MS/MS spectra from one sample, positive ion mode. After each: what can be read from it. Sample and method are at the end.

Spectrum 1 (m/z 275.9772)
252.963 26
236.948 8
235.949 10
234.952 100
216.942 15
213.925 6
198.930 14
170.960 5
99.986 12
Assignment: Likely inorganic or metal-containing ion. Confidence 0.80. RT 227 s.

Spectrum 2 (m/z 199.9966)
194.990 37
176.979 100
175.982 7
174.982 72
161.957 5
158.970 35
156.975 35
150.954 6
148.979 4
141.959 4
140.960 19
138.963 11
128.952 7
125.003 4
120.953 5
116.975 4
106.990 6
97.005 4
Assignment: Likely inorganic or metal-containing ion. Confidence 0.80. RT 237 s.

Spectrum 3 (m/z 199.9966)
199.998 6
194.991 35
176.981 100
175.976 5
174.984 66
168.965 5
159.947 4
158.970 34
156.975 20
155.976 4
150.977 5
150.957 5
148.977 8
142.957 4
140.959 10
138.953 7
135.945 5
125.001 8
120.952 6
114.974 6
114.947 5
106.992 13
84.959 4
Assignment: Likely inorganic or metal-containing ion. Confidence 0.80. RT 262 s.

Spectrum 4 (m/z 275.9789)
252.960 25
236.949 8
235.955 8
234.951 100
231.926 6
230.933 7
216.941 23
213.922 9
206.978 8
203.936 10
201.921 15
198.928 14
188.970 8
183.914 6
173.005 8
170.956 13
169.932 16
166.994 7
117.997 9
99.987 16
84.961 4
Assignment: Likely inorganic or metal-containing ion. This scan alone may not settle the call. Confidence 0.78. RT 265 s.

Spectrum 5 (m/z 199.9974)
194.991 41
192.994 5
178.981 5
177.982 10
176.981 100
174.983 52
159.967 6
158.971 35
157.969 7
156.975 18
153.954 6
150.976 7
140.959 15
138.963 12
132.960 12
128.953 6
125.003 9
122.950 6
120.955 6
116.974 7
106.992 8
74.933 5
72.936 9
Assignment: Likely inorganic or metal-containing ion. Confidence 0.80. RT 297 s.

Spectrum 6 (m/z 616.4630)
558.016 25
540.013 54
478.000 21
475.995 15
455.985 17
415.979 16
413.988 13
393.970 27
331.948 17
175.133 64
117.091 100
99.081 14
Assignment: Tentatively PPG (10), CC(O)COC(C)COC(C)COC(C)COC(C)COC(C)COC(C)COC(C)COC(C)COC(C)CO (C30H62O11, [M+NH4]+). Some main peaks are unassigned, so the spectrum may be mixed. RT 353 s.

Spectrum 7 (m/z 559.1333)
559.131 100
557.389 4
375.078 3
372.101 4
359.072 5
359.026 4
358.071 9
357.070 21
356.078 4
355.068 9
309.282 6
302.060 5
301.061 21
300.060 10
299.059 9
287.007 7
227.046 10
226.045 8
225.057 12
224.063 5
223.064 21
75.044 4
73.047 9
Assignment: Likely siloxane background ion. This scan alone may not settle the call. Confidence 0.93. RT 520 s.

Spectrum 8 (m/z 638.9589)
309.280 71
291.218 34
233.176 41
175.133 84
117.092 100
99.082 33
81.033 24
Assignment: No confident match or formula. RT 527 s.

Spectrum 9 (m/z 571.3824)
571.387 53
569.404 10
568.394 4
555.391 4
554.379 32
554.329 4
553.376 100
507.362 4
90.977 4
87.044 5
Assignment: Formula candidates: C31H55O9+ 0.22. RT 536 s.

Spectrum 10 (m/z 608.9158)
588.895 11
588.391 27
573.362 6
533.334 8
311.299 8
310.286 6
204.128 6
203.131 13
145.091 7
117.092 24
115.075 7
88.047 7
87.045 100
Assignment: Likely siloxane background ion. This scan alone may not settle the call. Confidence 0.80. RT 550 s.

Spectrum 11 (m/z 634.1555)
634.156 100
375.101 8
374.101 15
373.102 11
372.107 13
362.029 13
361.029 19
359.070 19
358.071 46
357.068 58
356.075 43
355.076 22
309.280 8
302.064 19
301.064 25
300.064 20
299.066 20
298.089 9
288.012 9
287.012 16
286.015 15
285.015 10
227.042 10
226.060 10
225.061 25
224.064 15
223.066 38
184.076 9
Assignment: Formula candidates: C32H28NO13+ 0.20. RT 555 s.

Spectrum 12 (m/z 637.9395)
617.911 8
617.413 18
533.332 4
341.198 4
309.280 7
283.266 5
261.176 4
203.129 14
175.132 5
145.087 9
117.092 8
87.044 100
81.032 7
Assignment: No annotation. RT 559 s.

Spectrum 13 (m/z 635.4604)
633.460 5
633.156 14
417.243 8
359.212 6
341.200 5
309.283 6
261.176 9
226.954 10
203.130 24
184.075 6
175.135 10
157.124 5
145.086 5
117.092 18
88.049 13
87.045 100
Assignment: Not annotated. RT 560 s.

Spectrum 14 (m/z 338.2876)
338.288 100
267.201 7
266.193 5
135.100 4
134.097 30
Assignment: Formula candidates: C21H40NS+ 0.16. RT 561 s.

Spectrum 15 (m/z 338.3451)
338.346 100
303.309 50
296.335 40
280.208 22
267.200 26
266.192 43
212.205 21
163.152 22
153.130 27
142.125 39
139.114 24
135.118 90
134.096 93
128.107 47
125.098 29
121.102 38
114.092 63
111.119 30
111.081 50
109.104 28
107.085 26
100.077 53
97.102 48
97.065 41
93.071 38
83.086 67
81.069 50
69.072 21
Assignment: Mass differences fit H2O + NH3 to 303.309, C2H2O to 296.335. RT 564 s.

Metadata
Mass spectrometer: maXis
Sample: method: C18 reversed-phase UHPLC, positive mode, maXis Impact; run type: blank
Data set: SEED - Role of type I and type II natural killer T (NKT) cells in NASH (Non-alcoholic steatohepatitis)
